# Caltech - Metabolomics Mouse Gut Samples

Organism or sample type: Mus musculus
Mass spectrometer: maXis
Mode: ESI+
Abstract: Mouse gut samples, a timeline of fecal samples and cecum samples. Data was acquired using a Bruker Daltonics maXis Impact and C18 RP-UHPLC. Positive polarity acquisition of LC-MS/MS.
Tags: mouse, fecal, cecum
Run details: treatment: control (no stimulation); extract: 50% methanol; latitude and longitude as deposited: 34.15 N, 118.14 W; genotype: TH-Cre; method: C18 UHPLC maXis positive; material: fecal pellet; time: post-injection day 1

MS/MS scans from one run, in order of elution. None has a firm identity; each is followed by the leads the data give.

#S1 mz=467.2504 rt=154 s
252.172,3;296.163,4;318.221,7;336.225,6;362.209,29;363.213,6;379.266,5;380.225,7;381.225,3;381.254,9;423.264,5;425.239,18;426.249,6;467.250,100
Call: Tentative composition C22H35N4O7+.
Fragment ions: 296.163: C19H22NO2+ loss of C3H13N3O5; 362.209: C19H28N3O4+ loss of C3H7NO3; 425.239: C20H33N4O6+ loss of C2H2O; 426.249: C20H34N4O6+•; 467.250: precursor
Chance of each structure for C22H34N4O7 [M+H]+: CC(=O)NC(CCCCN=c1ccn(CCCCC(NC(C)=O)C(=O)O)c(C)c1O)C(=O)O, p=23%; not listed, p=77%

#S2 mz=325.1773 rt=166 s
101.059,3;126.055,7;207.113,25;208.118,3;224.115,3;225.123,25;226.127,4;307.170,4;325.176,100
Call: Tentative composition C16H25N2O5+. A better scan would help confirm this.
Fragment ions: 101.059: C5H9O2+; 126.055: C6H8NO2+ loss of C10H17NO3; 207.113: C11H15N2O2+ loss of C5H10O3; 224.115: C11H16N2O3+•; 225.123: C11H17N2O3+ loss of C5H8O2; 325.176: precursor
Chance of each structure for C16H24N2O5 [M+H]+: Z-DAP(BOC)-OL, CC(C)(C)OC(=O)NCC(CO)NC(=O)OCc1ccccc1, p=8%; CC(C)(C)OC(=O)NC(CO)CNC(=O)OCc1ccccc1, p=5%; not listed, p=87%

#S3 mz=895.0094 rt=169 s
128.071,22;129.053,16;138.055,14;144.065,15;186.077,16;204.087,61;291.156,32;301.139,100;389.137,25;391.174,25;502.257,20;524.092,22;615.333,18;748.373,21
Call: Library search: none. Formula: undetermined. Small ions: 144.065 C6H10NO3+, 128.071 C6H10NO2+.

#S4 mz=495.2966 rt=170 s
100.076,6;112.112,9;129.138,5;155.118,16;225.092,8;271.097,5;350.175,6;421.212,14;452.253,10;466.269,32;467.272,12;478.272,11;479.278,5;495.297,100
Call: Ion C28H39N4O4+, likely [M+H]+ of C28H38N4O4; structure open. Likely class: Macrolactams.
Fragment ions: 100.076: C5H10NO+; 112.112: C7H14N+; 129.138: C7H17N2+; 155.118: C8H15N2O+; 225.092: C15H13O2+; 350.175: C22H24NO3+ loss of C6H15N3O; 421.212: C25H29N2O4+ loss of C3H10N2; 452.253: C26H34N3O4+ loss of C2H5N; 466.269: C27H36N3O4+ loss of CH3N; 478.272: C28H36N3O4+ loss of NH3; 495.297: precursor
Chance of each structure for C28H38N4O4 [M+H]+: O=C1CC2NCCCNCCCCN(CCCN1)C(=O)CCc1ccc(O)c(c1)Oc1ccc2cc1 (in silico), p=17%; not listed, p=83%

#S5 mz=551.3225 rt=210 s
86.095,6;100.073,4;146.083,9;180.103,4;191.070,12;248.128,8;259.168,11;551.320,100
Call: Tentative composition C31H43N4O5+. A better scan would help confirm this.
Fragment ions: 146.083: C9H10N2+•; 191.070: C11H11O3+; 248.128: C14H18NO3+; 259.168: C17H23O2+; 551.320: precursor

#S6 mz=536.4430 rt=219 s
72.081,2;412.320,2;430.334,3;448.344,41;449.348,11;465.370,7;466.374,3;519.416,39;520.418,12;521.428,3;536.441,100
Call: Ion C31H58N3O4+, likely [M+H]+ of C31H57N3O4; structure open.
Fragment ions: 72.081: C4H10N+; 448.344: C27H46NO4+ loss of C4H12N2; 465.370: C27H49N2O4+ loss of C4H9N; 519.416: C31H55N2O4+ loss of NH3; 536.441: precursor
Chance of each structure for C31H57N3O4 [M+H]+: CC(CCC(=O)NCCCNCCCCN)C1CCC2C3C(O)C(O)C4CC(O)CCC4(C)C3CCC12C (in silico), p=13%; Spermidine-CA, CC(CCC(=O)NCCCNCCCCN)C1CCC2C3C(O)CC4CC(O)CCC4(C)C3CC(O)C12C (in silico), p=3%; not listed, p=84%

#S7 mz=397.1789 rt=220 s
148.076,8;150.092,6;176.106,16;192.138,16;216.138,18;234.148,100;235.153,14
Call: Tentative composition C19H29N2O5S+.
Fragment ions: 148.076: C9H10NO+; 150.092: C9H12NO+; 176.106: C11H14NO+; 192.138: C12H18NO+; 216.138: C14H18NO+ loss of C5H11NO4S; 234.148: C14H20NO2+ loss of C5H9NO3S

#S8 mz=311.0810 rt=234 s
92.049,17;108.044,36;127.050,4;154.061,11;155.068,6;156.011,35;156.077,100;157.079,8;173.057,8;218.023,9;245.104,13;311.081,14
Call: Likely Sulfadimethoxine, COc1cc(NS(=O)(=O)c2ccc(N)cc2)nc(OC)n1 (C12H14N4O4S, [M+H]+). Likely class: Benzene and substituted derivatives.
Fragment ions: 92.049: C6H6N+ (piece *c1ccc(N)cc1); 108.044: C6H6NO+; 127.050: C5H7N2O2+ loss of C7H8N2O2S; 154.061: C6H8N3O2+ (piece *Nc1cc(OC)nc(OC)n1); 156.011: C6H6NO2S+ (piece *S(=O)(=O)c1ccc(N)cc1); 156.077: C6H10N3O2+ (piece *Nc1cc(OC)nc(OC)n1); 218.023: C6H8N3O4S+ (piece *S(=O)(=O)Nc1cc(OC)nc(OC)n1); 245.104: C12H13N4O2+ loss of H2O2S; 311.081: precursor
Chance of each structure for C12H14N4O4S [M+H]+: Sulfadimethoxine, COc1cc(NS(=O)(=O)c2ccc(N)cc2)nc(OC)n1, p=79%; sulphamoprine, COc1cc(OC)nc(NS(=O)(=O)c2ccc(N)cc2)n1, p=9%; Sulfadoxine, COc1ncnc(NS(=O)(=O)c2ccc(N)cc2)c1OC, p=5%; not listed, p=7%

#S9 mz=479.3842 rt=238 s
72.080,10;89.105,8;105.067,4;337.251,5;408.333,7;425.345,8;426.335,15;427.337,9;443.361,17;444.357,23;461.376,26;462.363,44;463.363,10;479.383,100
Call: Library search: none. Formula: undetermined. Precursor loses H2O to 461.376, 2 H2O to 443.361. Small ions: 72.080 C4H10N+.

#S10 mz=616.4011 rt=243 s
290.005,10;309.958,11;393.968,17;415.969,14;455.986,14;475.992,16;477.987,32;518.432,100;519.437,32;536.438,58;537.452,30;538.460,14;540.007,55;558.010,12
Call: Ion C31H58N3O7S+, likely [M+H]+ of C31H57N3O7S; structure open. Much of the strong signal is not assigned to this ion.

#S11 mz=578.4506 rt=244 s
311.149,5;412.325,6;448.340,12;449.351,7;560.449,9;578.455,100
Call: [M+H]+ of C33H59N3O5; best candidate, uncertain: CC(=O)NCCCCNCCCNC(=O)CCC(C)C1CCC2C3C(O)C(O)C4CC(O)CCC4(C)C3CCC12C.
Fragment ions: 448.340: C27H46NO4+ loss of C6H14N2O; 449.351: C30H45N2O+ loss of C3H15NO4; 578.455: precursor
Chance of each structure for C33H59N3O5 [M+H]+: CC(=O)NCCCCNCCCNC(=O)CCC(C)C1CCC2C3C(O)C(O)C4CC(O)CCC4(C)C3CCC12C, p=66%; not listed, p=34%

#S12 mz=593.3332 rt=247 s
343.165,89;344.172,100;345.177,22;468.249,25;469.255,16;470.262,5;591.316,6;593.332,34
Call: Ion C33H45N4O6+, likely [M+H]+ of C33H44N4O6; structure open. Likely class: Tetrapyrroles and derivatives.
Fragment ions: 343.165: C19H23N2O4+; 344.172: C19H24N2O4+•; 468.249: C26H34N3O5+ loss of C7H11NO; 469.255: C28H37O6+ loss of C5H8N4; 470.262: C26H36N3O5+ loss of C7H9NO; 593.332: precursor
Chance of each structure for C33H44N4O6 [M+H]+: CCC1=C(C)C(=O)NC1CC1=NC(=Cc2[nH]c(CC3NC(=O)C(CC)C3C)c(C)c2CCC(=O)O)C(CCC(=O)O)=C1C (in silico), p=12%; CCC=C(C)C(Cc1[nH]c(C=C2N=C(CC3NC(=O)C(C)=C3CC)C(C)=C2CCC(=O)O)c(CCC(=O)O)c1C)NC=O, p=4%; not listed, p=84%

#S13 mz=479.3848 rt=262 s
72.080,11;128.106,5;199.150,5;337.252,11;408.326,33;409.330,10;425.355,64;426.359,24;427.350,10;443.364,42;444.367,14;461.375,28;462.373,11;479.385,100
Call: Likely Putrescine-CA, CC(CCC(=O)NCCCCN)C1CCC2C3C(O)CC4CC(O)CCC4(C)C3CC(O)C12C or a close isomer (C28H50N2O4, [M+H]+).
Fragment ions: 72.080: C4H10N+; 128.106: C7H14NO+; 408.326: C28H42NO+ loss of H9NO3; 425.355: C28H45N2O+ loss of 3 H2O; 427.350: C24H47N2O4+ loss of C4H4; 443.364: C28H47N2O2+ loss of 2 H2O; 461.375: C28H49N2O3+ loss of H2O; 479.385: precursor
Chance of each structure for C28H50N2O4 [M+H]+: Putrescine-CA, CC(CCC(=O)NCCCCN)C1CCC2C3C(O)CC4CC(O)CCC4(C)C3CC(O)C12C, p=49%; CC(CCC(=O)NCCCCN)C1CCC2C3C(O)C(O)C4CC(O)CCC4(C)C3CCC12C (in silico), p=3%; not listed, p=48%

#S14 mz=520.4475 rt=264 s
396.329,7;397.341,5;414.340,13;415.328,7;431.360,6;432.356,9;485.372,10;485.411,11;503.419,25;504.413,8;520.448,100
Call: Ion C31H58N3O3+, likely [M+H]+ of C31H57N3O3; structure open.
Fragment ions: 397.341: C23H45N2O3+ loss of C8H13N; 431.360: C27H47N2O2+ loss of C4H11NO; 432.356: C26H46N3O2+ loss of C5H12O; 485.411: C31H53N2O2+ loss of H2O + NH3; 503.419: C31H55N2O3+ loss of NH3; 504.413: C30H54N3O3+ loss of CH4; 520.448: precursor

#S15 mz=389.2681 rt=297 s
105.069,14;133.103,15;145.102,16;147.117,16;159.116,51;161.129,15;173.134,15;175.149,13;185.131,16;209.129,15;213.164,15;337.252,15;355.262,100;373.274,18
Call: Composition C24H37O4+; not identified further.

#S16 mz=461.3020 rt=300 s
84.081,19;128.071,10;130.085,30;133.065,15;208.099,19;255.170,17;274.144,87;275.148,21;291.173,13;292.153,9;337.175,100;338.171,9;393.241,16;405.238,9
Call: Ion C26H41N2O5+, likely [M+H]+ of C26H40N2O5; structure open.
Fragment ions: 84.081: C5H10N+; 128.071: C6H10NO2+; 130.085: C6H12NO2+; 133.065: C9H9O+; 208.099: C14H12N2+•; 255.170: C13H23N2O3+; 274.144: C16H20NO3+ loss of C10H21NO2; 292.153: C16H22NO4+ loss of C10H19NO; 337.175: C17H25N2O5+ loss of C9H16; 405.238: C22H33N2O5+ loss of C4H8

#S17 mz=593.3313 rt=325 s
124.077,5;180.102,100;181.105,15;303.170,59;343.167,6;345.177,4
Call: [M+H]+ of C33H44N4O6; best candidate, uncertain: Urobilinogen, CCC1=C(C)C(Cc2[nH]c(Cc3[nH]c(CC4NC(=O)C(C)=C4CC)c(C)c3CCC(=O)O)c(CCC(=O)O)c2C)NC1=O. Likely class: Tetrapyrroles and derivatives.
Fragment ions: 180.102: C10H14NO2+; 303.170: C17H23N2O3+; 345.177: C14H25N4O6+
Chance of each structure for C33H44N4O6 [M+H]+: Urobilinogen, CCC1=C(C)C(Cc2[nH]c(Cc3[nH]c(CC4NC(=O)C(C)=C4CC)c(C)c3CCC(=O)O)c(CCC(=O)O)c2C)NC1=O, p=65%; CCC1=C(C)C(Cc2[nH]c(Cc3[nH]c(CC4NC(=O)C(CC)=C4C)c(C)c3CCC(=O)O)c(CCC(=O)O)c2C)NC1=O, p=6%; not listed, p=29%

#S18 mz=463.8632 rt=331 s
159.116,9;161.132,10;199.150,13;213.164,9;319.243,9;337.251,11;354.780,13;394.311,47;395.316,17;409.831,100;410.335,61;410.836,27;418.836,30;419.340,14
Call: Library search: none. Formula: undetermined. Precursor loses 3 H2O to 409.831. Small ions: 161.132 C12H17+.

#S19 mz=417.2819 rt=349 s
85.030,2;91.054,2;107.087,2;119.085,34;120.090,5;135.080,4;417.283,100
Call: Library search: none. Formula: undetermined. Small ions: 119.085 C9H11+, 91.054 C7H7+.

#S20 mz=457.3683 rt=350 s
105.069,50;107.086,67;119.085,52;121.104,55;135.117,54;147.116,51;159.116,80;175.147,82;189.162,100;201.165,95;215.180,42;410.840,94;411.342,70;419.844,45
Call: Ion C30H49O3+, likely [M+H]+ of C30H48O3; structure open.
Fragment ions: 105.069: C8H9+; 107.086: C8H11+; 119.085: C9H11+; 135.117: C10H15+; 147.116: C11H15+; 159.116: C12H15+; 175.147: C13H19+; 189.162: C14H21+; 215.180: C16H23+
Chance of each structure for C30H48O3 [M+H]+: Ursolic acid, CC1CCC2(C(=O)O)CCC3(C)C(=CCC4C5(C)CCC(O)C(C)(C)C5CCC43C)C2C1C, p=20%; Bacosine, C=C(C)C1CCC2(C)CCC3(C(=O)O)C(CCC4C5(C)CCC(O)C(C)(C)C5CCC43C)C12, p=7%; C=C(CO)C1CCC2(CO)CCC3(C)C(CCC4C5(C)CCC(=O)C(C)(C)C5CCC43C)C12, p=5%; CC12COC(C1)C1(C)CCC3(C)C(=CCC4C5(C)CCC(O)C(C)(CO)C5CCC43C)C1C2, p=4%; C=C(C)C1CCC2(C=O)CCC3(C)C(CCC4C5(C)CCC(O)C(C)(CO)C5CCC43C)C12, p=3%; not listed, p=61%

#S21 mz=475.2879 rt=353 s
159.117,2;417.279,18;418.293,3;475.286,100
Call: Ion C22H44NaO9+, likely [M+Na]+ of C22H44O9; structure open. A better scan would help confirm this.
Fragment ions: 159.117: C12H15+; 417.279: C20H42NaO7+ loss of C2H2O2; 475.286: precursor
Chance of each structure for C22H44O9 [M+Na]+: CCCCCCCCOCCOCCOCCOCCOCCOCCOCC(=O)O, p=33%; not listed, p=67%

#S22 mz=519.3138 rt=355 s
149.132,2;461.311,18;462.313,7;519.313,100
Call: [M+Na]+ of C24H48O10; best candidate, uncertain: CCCCCCCCOCCOCCOCCOCCOCCOCCOCCOCC(=O)O. A better scan would help confirm this.
Fragment ions: 149.132: C11H17+; 519.313: precursor
Chance of each structure for C24H48O10 [M+Na]+: CCCCCCCCOCCOCCOCCOCCOCCOCCOCCOCC(=O)O, p=54%; not listed, p=46%

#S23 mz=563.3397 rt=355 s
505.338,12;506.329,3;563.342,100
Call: [M+Na]+ of C26H52O11; best candidate, uncertain: CCCCCCCCOCCOCCOCCOCCOCCOCCOCCOCCOCC(=O)O.
Chance of each structure for C26H52O11 [M+Na]+: CCCCCCCCOCCOCCOCCOCCOCCOCCOCCOCCOCC(=O)O, p=65%; not listed, p=35%

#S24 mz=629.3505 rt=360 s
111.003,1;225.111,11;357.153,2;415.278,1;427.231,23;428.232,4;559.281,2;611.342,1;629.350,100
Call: Tentative composition C30H54NaO12+.
Fragment ions: 611.342: C30H52NaO11+ loss of H2O; 629.350: precursor

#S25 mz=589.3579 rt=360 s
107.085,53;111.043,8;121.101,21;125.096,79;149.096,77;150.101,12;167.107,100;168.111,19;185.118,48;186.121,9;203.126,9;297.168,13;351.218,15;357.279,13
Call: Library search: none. Formula: undetermined. Small ions: 121.101 C9H13+, 107.085 C8H11+.

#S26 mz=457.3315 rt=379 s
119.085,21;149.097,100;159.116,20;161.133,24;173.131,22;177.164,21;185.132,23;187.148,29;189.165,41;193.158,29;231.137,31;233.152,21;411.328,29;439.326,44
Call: Ion C29H45O4+, likely [M+H]+ of C29H44O4; structure open.
Fragment ions: 119.085: C9H11+; 149.097: C10H13O+; 159.116: C12H15+; 161.133: C12H17+; 173.131: C13H17+; 177.164: C13H21+; 185.132: C14H17+; 187.148: C14H19+; 189.165: C14H21+; 193.158: C13H21O+; 231.137: C15H19O2+; 233.152: C15H21O2+; 411.328: C28H43O2+ loss of CH2O2
Chance of each structure for C29H44O4 [M+H]+: 30-Norhederagenin, C=C1CCC2(C(=O)O)CCC3(C)C(=CCC4C5(C)CCC(O)C(C)(CO)C5CCC43C)C2C1, p=8%; CC(C)=CCCC1=C2C(CC3(C)C2CC(O)C2C4(C)CCC(O)C(C)C4CCC23C)OC1=O, p=5%; not listed, p=87%

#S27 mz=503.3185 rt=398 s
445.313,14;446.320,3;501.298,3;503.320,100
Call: Tentative composition C24H48NaO9+.
Chance of each structure for C24H48O9 [M+Na]+: CCCCCCCCCCOCCOCCOCCOCCOCCOCCOCC(=O)O, p=43%; not listed, p=57%

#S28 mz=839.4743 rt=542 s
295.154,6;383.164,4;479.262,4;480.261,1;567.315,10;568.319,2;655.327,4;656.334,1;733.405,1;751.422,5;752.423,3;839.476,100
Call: Tentative composition C42H72NaO15+.
Fragment ions: 295.154: C16H23O5+; 655.327: C31H52NaO13+ loss of C11H20O2; 656.334: C31H53NaO13+•; 733.405: C36H61O15+ loss of C6H11Na; 839.476: precursor

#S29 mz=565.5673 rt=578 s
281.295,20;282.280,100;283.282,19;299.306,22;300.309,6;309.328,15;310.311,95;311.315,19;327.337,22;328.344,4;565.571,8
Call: Likely N-[2-(hexadecanoylamino)ethyl]octadecanamide, CCCCCCCCCCCCCCCCCC(=O)NCCNC(=O)CCCCCCCCCCCCCCC or a close isomer (C36H72N2O2, [M+H]+). Likely class: Fatty Acyls.
Fragment ions: 281.295: C18H37N2+; 282.280: C18H36NO+; 299.306: C18H39N2O+; 309.328: C20H41N2+; 310.311: C20H40NO+; 327.337: C20H43N2O+; 565.571: precursor
Chance of each structure for C36H72N2O2 [M+H]+: N-[2-(hexadecanoylamino)ethyl]octadecanamide, CCCCCCCCCCCCCCCCCC(=O)NCCNC(=O)CCCCCCCCCCCCCCC, p=73%; not listed, p=27%
